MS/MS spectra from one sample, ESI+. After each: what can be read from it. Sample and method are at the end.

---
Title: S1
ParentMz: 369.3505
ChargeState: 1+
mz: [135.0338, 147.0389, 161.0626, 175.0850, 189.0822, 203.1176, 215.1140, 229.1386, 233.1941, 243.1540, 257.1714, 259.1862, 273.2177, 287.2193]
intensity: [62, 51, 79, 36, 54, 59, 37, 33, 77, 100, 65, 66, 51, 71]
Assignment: Tentative composition C27H45+. This scan alone may not settle the call. Some main peaks are unassigned, so the spectrum may be mixed. Eluted at 1705 s.

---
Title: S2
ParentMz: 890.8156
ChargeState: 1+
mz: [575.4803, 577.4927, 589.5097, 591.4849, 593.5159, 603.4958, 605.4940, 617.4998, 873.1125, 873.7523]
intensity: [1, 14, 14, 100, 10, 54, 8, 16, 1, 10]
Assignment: Tentative composition C56H108NO6+. Eluted at 1705 s.
Peaks: m/z 591.4849 C36H65NO5+•; m/z 593.5159 C37H69O5+

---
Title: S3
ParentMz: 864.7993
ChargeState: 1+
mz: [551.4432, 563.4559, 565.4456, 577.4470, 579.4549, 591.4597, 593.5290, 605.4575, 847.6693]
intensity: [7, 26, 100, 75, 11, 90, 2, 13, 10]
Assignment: Tentative composition C54H106NO6+. This scan alone may not settle the call. Some main peaks are unassigned, so the spectrum may be mixed. Eluted at 1706 s.

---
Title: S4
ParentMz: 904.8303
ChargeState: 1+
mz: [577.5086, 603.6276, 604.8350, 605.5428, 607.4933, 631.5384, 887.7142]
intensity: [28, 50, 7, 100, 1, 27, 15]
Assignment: Tentative composition C57H110NO6+. Eluted at 1711 s.

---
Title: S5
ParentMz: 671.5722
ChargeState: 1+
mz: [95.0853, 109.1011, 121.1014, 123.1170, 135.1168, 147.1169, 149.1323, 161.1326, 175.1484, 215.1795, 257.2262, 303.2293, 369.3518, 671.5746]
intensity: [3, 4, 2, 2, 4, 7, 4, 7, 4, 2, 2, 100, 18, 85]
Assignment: A weak lead: CE 18:2, C45H76O2, [M+Na]+. Eluted at 1711 s.
Peaks: m/z 135.1168 C10H15+; m/z 147.1169 C11H15+; m/z 149.1323 C11H17+; m/z 161.1326 C12H17+; m/z 303.2293 C18H32NaO2+; m/z 369.3518 C27H45+; m/z 671.5746 precursor

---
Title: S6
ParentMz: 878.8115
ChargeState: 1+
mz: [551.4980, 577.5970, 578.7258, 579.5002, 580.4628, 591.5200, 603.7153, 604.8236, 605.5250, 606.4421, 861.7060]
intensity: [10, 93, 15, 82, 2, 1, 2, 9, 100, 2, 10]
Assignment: Composition C55H108NO6+; not identified further. This scan alone may not settle the call. Eluted at 1712 s.

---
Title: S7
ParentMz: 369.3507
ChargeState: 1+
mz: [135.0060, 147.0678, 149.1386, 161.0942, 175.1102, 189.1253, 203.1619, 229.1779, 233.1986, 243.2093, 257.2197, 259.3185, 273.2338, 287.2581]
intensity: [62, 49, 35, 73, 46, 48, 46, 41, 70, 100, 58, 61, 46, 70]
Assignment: Composition C27H45+; not identified further. This scan alone may not settle the call. Some main peaks are unassigned, so the spectrum may be mixed. Eluted at 1713 s.

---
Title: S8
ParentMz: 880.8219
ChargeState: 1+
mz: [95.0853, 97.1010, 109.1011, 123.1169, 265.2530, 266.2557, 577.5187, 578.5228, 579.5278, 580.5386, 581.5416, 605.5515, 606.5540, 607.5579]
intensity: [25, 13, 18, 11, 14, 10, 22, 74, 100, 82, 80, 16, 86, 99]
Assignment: Composition C55H108NO6+; not identified further. The selected precursor is its M+2 isotope peak. Eluted at 1715 s.

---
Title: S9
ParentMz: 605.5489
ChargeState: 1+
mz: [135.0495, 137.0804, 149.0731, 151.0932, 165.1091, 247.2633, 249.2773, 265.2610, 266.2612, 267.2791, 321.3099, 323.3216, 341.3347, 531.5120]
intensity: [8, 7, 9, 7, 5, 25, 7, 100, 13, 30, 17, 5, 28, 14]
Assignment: Composition C39H73O4+; not identified further. This scan alone may not settle the call. Some main peaks are unassigned, so the spectrum may be mixed. Eluted at 1717 s.

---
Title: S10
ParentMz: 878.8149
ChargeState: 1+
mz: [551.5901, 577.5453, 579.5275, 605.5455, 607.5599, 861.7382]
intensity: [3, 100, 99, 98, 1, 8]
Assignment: Composition C55H108NO6+; not identified further. This scan alone may not settle the call. Eluted at 1719 s.

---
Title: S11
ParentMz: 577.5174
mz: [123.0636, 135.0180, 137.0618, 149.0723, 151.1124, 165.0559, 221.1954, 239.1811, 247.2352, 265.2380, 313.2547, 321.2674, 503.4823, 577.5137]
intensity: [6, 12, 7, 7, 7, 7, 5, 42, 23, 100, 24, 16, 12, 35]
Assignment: Composition C37H69O4+; not identified further. This scan alone may not settle the call. Some main peaks are unassigned, so the spectrum may be mixed. Eluted at 1720 s.

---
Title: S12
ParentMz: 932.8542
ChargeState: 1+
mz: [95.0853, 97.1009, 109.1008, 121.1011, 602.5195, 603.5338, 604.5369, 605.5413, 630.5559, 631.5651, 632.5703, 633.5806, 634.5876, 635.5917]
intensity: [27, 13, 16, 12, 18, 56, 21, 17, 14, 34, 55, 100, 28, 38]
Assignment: Tentative composition C59H112NO6+. Eluted at 1722 s.

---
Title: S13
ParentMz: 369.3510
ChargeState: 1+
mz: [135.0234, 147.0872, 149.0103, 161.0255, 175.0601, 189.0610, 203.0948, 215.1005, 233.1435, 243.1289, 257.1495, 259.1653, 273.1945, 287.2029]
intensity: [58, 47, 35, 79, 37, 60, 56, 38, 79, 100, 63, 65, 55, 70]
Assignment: Composition C27H45+; not identified further. This scan alone may not settle the call. Some main peaks are unassigned, so the spectrum may be mixed. Eluted at 1724 s.

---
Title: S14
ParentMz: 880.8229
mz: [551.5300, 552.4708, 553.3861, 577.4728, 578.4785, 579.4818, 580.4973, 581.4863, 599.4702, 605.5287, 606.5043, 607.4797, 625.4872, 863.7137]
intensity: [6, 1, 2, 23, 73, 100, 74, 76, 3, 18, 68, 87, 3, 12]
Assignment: Tentative composition C55H108NO6+. The selected precursor is its M+2 isotope peak. Eluted at 1724 s.

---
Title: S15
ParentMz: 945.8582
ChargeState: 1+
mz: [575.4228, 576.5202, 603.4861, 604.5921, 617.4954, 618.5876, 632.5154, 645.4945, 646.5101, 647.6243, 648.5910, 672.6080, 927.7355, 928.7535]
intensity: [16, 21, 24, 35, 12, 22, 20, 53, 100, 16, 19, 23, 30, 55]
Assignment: Composition C59H113N2O6+; not identified further. Another ion of the same compound would help confirm this. Some main peaks are unassigned, so the spectrum may be mixed. Eluted at 1727 s.

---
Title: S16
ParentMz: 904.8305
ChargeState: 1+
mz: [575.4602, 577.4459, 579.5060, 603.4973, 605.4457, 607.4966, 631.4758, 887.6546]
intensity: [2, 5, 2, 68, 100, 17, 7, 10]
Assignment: Tentative composition C57H110NO6+. Some main peaks are unassigned, so the spectrum may be mixed. Eluted at 1728 s.

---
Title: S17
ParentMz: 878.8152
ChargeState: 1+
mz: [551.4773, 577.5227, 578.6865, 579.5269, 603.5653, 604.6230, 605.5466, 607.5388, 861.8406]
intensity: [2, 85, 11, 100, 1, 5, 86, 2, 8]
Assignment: Composition C55H108NO6+; not identified further. This scan alone may not settle the call. Eluted at 1728 s.

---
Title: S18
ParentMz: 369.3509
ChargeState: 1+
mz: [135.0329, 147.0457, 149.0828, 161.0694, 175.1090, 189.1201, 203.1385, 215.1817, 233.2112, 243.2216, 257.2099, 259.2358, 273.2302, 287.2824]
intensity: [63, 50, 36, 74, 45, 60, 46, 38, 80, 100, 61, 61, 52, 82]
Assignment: Composition C27H45+; not identified further. This scan alone may not settle the call. Some main peaks are unassigned, so the spectrum may be mixed. Eluted at 1733 s.

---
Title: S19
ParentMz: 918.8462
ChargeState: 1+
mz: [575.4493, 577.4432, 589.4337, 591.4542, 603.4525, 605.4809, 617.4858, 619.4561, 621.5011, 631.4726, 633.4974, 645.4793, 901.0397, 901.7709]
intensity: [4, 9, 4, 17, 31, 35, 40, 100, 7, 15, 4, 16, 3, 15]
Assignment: Tentative composition C58H112NO6+. This scan alone may not settle the call. Some main peaks are unassigned, so the spectrum may be mixed. Eluted at 1734 s.

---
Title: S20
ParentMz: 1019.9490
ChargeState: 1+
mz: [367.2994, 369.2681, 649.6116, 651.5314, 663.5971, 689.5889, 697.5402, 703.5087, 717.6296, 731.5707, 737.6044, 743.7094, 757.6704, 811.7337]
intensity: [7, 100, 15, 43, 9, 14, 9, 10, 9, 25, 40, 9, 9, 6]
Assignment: Tentative composition C72H123O2+. This scan alone may not settle the call. Some main peaks are unassigned, so the spectrum may be mixed. Eluted at 1740 s.

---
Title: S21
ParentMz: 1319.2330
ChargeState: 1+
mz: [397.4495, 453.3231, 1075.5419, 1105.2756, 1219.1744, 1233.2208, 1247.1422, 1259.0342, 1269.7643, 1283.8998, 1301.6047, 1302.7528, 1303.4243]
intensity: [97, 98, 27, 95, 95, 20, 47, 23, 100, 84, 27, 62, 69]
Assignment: Tentative composition C90H160NO4+. Another ion of the same compound would help confirm this. Some main peaks are unassigned, so the spectrum may be mixed. Eluted at 1741 s.

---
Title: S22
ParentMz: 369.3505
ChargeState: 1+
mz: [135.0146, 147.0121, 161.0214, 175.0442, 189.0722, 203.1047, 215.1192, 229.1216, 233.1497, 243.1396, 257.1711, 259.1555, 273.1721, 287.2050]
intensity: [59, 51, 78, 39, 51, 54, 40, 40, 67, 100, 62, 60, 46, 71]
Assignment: Composition C27H45+; not identified further. This scan alone may not settle the call. Some main peaks are unassigned, so the spectrum may be mixed. Eluted at 1742 s.

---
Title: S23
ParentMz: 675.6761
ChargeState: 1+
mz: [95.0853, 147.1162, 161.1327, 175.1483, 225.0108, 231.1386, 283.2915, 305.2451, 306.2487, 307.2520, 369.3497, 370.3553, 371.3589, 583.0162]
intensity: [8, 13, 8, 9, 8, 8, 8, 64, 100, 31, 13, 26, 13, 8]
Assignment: Small ions: 161.1327 C12H17+, 95.0853 C7H11+. Eluted at 1745 s.

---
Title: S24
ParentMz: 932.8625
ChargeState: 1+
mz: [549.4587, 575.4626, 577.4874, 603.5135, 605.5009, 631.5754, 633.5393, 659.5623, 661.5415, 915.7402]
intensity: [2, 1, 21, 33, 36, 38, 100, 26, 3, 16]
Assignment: Tentative composition C59H114NO6+. This scan alone may not settle the call. Eluted at 1749 s.

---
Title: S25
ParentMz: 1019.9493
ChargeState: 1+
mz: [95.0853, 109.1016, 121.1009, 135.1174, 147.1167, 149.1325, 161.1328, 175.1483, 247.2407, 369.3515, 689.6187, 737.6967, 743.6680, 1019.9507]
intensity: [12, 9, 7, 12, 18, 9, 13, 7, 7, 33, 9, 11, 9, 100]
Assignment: [M+H]+ of C72H122O2; a weak lead is CC(C)CCCC(C)C1CCC2C3CC=C4CC(CCCCCCCCC=CCCCCCCCC(=O)OC5CCC6(C)C(=CCC7C6CCC6(C)C(C(C)CCCC(C)C)CCC76)C5)CCC4(C)C3CCC12C or something close to it. Eluted at 1750 s.
Chance of each structure for C72H122O2 [M+H]+: CC(C)CCCC(C)C1CCC2C3CC=C4CC(CCCCCCCCC=CCCCCCCCC(=O)OC5CCC6(C)C(=CCC7C6CCC6(C)C(C(C)CCCC(C)C)CCC76)C5)CCC4(C)C3CCC12C 0.40; other 0.60
Peaks: m/z 95.0853 C7H11+; m/z 109.1016 C8H13+; m/z 121.1009 C9H13+; m/z 135.1174 C10H15+; m/z 147.1167 C11H15+; m/z 149.1325 C11H17+; m/z 161.1328 C12H17+; m/z 175.1483 C13H19+; m/z 369.3515 C27H45+; m/z 737.6967 C54H89+; m/z 743.6680 C52H87O2+; m/z 1019.9507 precursor

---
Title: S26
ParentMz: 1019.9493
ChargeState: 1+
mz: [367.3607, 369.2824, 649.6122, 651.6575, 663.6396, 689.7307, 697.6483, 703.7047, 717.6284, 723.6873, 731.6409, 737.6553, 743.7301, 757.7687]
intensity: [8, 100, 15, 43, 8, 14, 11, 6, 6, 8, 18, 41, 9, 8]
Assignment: Tentative composition C72H123O2+. This scan alone may not settle the call. Eluted at 1750 s.

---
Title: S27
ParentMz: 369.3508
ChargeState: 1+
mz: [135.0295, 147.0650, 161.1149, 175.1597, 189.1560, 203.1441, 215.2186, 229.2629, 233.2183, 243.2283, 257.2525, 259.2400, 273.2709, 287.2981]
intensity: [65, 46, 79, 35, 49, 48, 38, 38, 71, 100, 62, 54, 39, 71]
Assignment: Composition C27H45+; not identified further. This scan alone may not settle the call. Some main peaks are unassigned, so the spectrum may be mixed. Eluted at 1751 s.

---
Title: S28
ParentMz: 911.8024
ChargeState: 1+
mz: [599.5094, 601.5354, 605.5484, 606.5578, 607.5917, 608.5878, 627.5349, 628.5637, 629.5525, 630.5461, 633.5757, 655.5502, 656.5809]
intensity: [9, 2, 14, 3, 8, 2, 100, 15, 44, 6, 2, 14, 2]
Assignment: Likely formula C57H108O6 ([M+Na]+, ion C57H108NaO6+). Likely class: Glycerolipids. This scan alone may not settle the call. Eluted at 1752 s.
Peaks: m/z 627.5349 C39H72NaO4+; m/z 629.5525 C41H73O4+

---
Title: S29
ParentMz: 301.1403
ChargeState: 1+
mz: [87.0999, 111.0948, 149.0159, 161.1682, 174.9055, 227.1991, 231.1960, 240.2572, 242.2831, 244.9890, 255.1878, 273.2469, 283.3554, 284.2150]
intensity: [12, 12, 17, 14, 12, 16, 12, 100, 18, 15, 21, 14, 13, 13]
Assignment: Tentative composition C16H22NaO4+. This scan alone may not settle the call. Some main peaks are unassigned, so the spectrum may be mixed. Eluted at 1754 s.

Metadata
Instrument: LTQ Velos ETD
This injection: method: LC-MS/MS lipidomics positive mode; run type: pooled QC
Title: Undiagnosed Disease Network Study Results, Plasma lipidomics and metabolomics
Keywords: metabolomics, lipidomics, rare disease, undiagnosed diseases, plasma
